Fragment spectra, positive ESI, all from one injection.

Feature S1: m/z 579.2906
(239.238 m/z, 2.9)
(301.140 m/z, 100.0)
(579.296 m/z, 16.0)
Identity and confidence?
Best ion formula, uncertain: C32H44NaO8+. Confidence 0.80. RT = 646 s.
Annotated peaks: 301.140 C16H22NaO4+ | 579.296 precursor

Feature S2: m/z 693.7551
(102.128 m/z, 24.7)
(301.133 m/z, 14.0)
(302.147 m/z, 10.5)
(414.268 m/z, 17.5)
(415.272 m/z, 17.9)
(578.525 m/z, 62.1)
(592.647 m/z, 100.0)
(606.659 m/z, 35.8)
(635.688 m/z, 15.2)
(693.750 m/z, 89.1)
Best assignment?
Reads as inorganic or metal-containing ion. This scan alone may not settle the call. Confidence 0.69. RT = 580 s

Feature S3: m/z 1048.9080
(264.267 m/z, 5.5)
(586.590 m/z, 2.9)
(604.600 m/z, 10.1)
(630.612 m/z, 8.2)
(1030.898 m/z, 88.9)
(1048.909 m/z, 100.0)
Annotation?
Best ion formula, uncertain: C64H122NO9+. Class: Sphingolipids. Confidence 0.89. RT = 593 s.
Annotated peaks: 264.267 C18H34N+ | 604.600 C40H78NO2+ | 1030.898 C64H120NO8+ (H2O lost) | 1048.909 precursor

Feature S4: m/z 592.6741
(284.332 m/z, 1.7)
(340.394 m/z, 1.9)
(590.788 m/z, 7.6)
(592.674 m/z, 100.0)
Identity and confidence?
Best ion formula, uncertain: C41H86N+. RT = 662 s

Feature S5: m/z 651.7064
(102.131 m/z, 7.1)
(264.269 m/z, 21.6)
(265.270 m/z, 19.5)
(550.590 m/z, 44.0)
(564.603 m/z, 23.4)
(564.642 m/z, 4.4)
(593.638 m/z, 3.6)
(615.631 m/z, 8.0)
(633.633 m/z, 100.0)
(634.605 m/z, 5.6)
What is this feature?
Reads as inorganic or metal-containing ion. This scan alone may not settle the call. Confidence 0.78. RT = 543 s

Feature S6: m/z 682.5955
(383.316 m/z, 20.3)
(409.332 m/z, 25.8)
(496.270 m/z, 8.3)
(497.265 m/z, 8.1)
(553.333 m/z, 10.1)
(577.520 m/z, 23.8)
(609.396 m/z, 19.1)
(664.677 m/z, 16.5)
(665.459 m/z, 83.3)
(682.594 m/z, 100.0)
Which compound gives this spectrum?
The ion is C41H80NO6+. RT = 535 s

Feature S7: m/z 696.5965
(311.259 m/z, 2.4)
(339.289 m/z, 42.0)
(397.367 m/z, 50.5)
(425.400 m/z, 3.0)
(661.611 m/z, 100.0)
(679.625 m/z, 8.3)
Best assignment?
Best ion formula, uncertain: C45H78NO4+. This scan alone may not settle the call. RT = 557 s

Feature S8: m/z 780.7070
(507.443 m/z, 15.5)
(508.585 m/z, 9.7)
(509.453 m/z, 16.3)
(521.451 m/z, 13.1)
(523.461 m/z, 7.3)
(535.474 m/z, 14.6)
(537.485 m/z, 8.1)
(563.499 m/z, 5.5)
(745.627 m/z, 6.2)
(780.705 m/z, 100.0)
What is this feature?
The ion is C48H94NO6+. This scan alone may not settle the call. RT = 598 s

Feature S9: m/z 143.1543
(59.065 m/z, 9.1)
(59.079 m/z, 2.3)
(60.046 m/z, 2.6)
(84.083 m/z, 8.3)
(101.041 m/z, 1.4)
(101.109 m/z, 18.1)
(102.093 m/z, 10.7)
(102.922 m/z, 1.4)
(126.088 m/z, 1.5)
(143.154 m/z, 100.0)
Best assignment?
Best ion formula, uncertain: C8H19N2+. This scan alone may not settle the call. RT = 701 s

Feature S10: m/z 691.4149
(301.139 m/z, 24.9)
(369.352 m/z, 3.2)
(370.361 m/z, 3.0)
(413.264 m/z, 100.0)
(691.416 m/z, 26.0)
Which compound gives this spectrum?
Best ion formula, uncertain: C40H60NaO8+. This scan alone may not settle the call. Confidence 0.75. RT = 644 s.
Annotated peaks: 413.264 C24H38NaO4+ | 691.416 precursor

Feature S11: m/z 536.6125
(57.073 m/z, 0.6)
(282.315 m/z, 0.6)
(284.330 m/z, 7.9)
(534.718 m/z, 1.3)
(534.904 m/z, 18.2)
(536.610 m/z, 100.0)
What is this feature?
Likely formula C37H78N ([M]+, ion C37H78N+). RT = 620 s

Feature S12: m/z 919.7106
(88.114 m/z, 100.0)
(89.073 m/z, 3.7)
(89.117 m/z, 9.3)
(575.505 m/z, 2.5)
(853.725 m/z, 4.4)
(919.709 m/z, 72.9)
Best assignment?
Best ion formula, uncertain: C57H100KO6+. This ion alone may not settle the call. RT = 619 s

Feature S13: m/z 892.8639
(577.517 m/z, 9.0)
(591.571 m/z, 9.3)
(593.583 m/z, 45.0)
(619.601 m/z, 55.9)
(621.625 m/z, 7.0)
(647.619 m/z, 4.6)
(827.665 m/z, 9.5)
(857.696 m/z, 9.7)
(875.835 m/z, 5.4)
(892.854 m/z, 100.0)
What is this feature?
The ion is C57H114NO5+. This scan alone may not settle the call. RT = 687 s

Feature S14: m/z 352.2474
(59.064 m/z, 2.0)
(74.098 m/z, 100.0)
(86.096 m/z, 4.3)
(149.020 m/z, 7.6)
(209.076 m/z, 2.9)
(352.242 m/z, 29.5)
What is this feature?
The ion is C20H34NO4+. This scan alone may not settle the call. RT = 566 s

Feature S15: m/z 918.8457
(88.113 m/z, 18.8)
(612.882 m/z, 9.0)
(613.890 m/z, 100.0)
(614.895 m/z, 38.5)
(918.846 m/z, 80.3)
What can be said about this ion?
Best ion formula, uncertain: C58H112NO6+. This scan alone may not settle the call. RT = 621 s

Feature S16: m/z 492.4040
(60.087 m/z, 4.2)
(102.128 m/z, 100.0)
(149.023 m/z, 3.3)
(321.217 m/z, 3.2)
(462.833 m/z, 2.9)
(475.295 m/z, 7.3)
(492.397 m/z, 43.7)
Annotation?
Best ion formula, uncertain: C30H54NO4+. Confidence 0.81. RT = 541 s

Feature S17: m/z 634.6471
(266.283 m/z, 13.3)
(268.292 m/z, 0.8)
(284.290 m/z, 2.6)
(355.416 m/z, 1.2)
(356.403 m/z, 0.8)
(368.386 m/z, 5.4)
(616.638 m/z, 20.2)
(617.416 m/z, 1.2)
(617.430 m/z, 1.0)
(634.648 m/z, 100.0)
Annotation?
Best ion formula, uncertain: C42H84NO2+. This ion alone may not settle the call. Confidence 0.81. RT = 543 s.
Annotated peaks: 266.283 C18H36N+ | 616.638 C42H82NO+ (H2O lost) | 634.648 precursor

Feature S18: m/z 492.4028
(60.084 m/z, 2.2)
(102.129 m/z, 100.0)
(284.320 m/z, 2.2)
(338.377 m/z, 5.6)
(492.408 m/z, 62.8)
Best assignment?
Best ion formula, uncertain: C30H54NO4+. Confidence 0.81. RT = 583 s.
Annotated peaks: 338.377 C23H48N+ (C7H6O4 lost) | 492.408 precursor

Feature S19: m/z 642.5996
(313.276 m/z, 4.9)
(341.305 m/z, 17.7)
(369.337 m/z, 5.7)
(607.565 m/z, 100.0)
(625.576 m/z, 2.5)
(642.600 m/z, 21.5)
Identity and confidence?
Best ion formula, uncertain: C39H80NO5+. RT = 531 s.
Annotated peaks: 341.305 C21H41O3+ | 369.337 C23H45O3+ | 607.565 C39H75O4+ (H2O + NH3 lost) | 642.600 precursor

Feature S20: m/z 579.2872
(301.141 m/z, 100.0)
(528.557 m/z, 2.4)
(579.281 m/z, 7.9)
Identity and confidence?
Best ion formula, uncertain: C32H44NaO8+. This scan alone may not settle the call. Confidence 0.81. RT = 541 s.
Annotated peaks: 301.141 C16H22NaO4+

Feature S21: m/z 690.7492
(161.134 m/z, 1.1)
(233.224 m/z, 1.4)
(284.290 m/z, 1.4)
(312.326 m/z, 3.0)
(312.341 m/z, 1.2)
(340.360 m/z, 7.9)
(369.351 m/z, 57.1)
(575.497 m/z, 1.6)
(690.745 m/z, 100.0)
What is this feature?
Formula candidates: C47H96NO+ (56% of fragment height). Assuming C47H96NO+: peaks explained: 340.360 C22H46NO+, 312.326 C20H42NO+. RT = 638 s

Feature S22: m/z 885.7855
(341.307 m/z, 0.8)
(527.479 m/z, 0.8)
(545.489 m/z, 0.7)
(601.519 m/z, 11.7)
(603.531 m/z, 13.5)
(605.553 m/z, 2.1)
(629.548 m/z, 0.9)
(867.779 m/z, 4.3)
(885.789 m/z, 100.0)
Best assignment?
Best ion formula, uncertain: C57H105O6+. RT = 638 s.
Annotated peaks: 341.307 C21H41O3+ | 527.479 C36H63O2+ | 601.519 C39H69O4+ | 603.531 C39H71O4+ | 605.553 C39H73O4+ | 629.548 C41H73O4+ | 867.779 C57H103O5+ (H2O lost) | 885.789 precursor

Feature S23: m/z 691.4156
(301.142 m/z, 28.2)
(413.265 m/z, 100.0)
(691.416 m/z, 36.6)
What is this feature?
The ion is C40H60NaO8+. This scan alone may not settle the call. Confidence 0.93. RT = 700 s.
Annotated peaks: 413.265 C24H38NaO4+ | 691.416 precursor

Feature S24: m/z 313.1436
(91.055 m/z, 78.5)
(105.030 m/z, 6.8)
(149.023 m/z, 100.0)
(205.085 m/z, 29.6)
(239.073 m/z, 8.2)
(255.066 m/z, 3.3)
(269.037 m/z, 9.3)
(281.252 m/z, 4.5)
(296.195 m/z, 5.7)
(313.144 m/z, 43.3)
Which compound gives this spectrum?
Best ion formula, uncertain: C19H21O4+. This spectrum alone may not be enough to confirm it. Confidence 0.66. RT = 696 s.
Chance of each structure for C19H20O4 [M+H]+: Benzyl butyl phthalate, CCCCOC(=O)c1ccccc1C(=O)OCc1ccccc1: 0.55 | other: 0.45
Annotated peaks: 91.055 C7H7+ | 149.023 C8H5O3+ (C11H16O lost) | 205.085 C12H13O3+ (C7H8O lost) | 313.144 precursor

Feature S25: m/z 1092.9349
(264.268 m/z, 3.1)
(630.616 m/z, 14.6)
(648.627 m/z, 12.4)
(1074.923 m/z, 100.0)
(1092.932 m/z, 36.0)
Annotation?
Likely formula C66H125NO10 ([M+H]+, ion C66H126NO10+). Confidence 0.99. RT = 601 s.
Chance of each structure for C66H125NO10 [M+H]+: CCCCCCC=CCCCCCCCCCC(=O)OC1C(OCC(NC(=O)C(O)CCCCCCCCCCCCCCCCCCCCCC)C(O)C=CCCCCCCCCCCCCC)OC(CO)C(O)C1O: 0.15 | other: 0.85
Annotated peaks: 630.616 C42H80NO2+ | 648.627 C42H82NO3+ | 1074.923 C66H124NO9+ (H2O lost) | 1092.932 precursor

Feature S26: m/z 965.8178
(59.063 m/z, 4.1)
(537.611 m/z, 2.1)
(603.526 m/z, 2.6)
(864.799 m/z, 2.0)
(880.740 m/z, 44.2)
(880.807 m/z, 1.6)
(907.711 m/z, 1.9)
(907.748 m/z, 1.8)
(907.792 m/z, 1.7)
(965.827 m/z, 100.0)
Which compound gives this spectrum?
Best ion formula, uncertain: C61H109N2O6+. This ion alone may not settle the call. Confidence 0.62. RT = 622 s.
Annotated peaks: 537.611 C36H77N2+ | 603.526 C41H67N2O+ | 880.740 C56H98NO6+ (C5H11N lost) | 907.748 C57H99N2O6+ (C4H10 lost) | 965.827 precursor

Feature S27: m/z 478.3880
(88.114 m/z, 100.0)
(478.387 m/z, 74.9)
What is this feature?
Best ion formula, uncertain: C29H52NO4+. This scan alone may not settle the call. RT = 569 s

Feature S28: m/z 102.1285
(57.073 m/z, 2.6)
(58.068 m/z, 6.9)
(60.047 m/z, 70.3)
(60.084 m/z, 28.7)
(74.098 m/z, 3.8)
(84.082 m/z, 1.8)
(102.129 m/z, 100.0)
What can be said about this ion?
Best ion formula, uncertain: C6H16N+. RT = 584 s

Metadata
Source: Mus musculus
Strain: C57BL/6
Treatment: high-fat diet plus streptozotocin
Material: dorsal root ganglia
Time: 16 weeks of age
Dataset: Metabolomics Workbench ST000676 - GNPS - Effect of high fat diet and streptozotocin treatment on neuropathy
